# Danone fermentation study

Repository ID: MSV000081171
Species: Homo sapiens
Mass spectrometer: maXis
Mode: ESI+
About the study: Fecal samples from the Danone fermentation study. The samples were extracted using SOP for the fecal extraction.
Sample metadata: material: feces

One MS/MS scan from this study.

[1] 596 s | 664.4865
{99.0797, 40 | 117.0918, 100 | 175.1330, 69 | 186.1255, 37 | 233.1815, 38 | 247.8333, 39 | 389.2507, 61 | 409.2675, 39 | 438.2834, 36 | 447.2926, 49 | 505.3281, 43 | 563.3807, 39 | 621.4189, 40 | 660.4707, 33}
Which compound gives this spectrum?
Low-mass fragments fit 117.0918 C6H13O2+. No confident formula. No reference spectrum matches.
